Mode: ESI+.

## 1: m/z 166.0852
big peaks [above 33% of base peak]: 120.080 [C8H10N+ phenylalanine immonium]	84.958. mid-size peaks [8-33%]: 166.085 [precursor]	102.972	125.981. small peaks [below 8%]: 108.042	121.081	106.941.
Assignment: [M+H]+ of C9H11NO2, probably Phenylalanine, NC(Cc1ccccc1)C(=O)O. Class: Carboxylic acids and derivatives. This scan alone may not settle the call. Retention 33 s.
Ranked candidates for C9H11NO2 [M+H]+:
Phenylalanine, NC(Cc1ccccc1)C(=O)O (0.84)
not listed (0.16)

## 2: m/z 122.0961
big peaks [above 33% of base peak]: 105.070 [C8H9+]	122.096 [precursor]. mid-size peaks [8-33%]: 79.051	103.049. small peaks [below 8%]: 102.036	95.051	105.043	90.944	99.944.
Assignment: The ion is C8H12N+. This scan alone may not settle the call. Retention 69 s.

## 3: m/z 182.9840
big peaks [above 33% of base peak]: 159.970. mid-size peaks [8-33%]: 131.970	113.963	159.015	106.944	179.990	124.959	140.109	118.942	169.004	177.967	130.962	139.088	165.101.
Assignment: Likely inorganic or metal-containing ion. This scan alone may not settle the call. Retention 33 s.

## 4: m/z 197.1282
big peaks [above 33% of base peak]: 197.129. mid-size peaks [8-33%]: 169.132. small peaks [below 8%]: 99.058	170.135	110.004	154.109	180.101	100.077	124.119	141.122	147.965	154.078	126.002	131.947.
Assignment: Tentative composition C10H17N2O2+. This scan alone may not settle the call. Retention 69 s.

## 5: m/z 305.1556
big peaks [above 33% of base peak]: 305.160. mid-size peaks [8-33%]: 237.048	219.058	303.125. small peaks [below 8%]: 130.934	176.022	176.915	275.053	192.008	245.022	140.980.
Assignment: Tentative composition C12H26NaO7+. Another ion of the same compound would help confirm this. Retention 127 s.

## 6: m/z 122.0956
big peaks [above 33% of base peak]: 105.069 [C8H9+]. mid-size peaks [8-33%]: 118.524	77.035.
Assignment: The ion is C8H12N+. This scan alone may not settle the call. Retention 35 s.

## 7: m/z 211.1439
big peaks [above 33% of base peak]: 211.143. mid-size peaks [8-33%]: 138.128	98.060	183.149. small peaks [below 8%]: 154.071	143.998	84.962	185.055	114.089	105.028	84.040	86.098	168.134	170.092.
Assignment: [M+H]+ of C11H18N2O2; a weak lead is Cyclo(proline-leucine), CC(C)CC1NC(=O)C2CCCN2C1=O or something close to it. Retention 93 s.

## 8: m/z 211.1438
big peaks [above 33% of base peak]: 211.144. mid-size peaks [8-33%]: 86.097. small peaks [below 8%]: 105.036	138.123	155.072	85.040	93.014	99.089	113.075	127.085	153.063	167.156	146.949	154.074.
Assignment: [M+H]+ of C11H18N2O2; a weak lead is Cyclo(proline-leucine), CC(C)CC1NC(=O)C2CCCN2C1=O or something close to it. Retention 66 s.

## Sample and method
Instrument: maXis 4G
Run type: blank
Data set: AMG Bloom Attack
Keywords: bacteria, cultures, bloom
Accession: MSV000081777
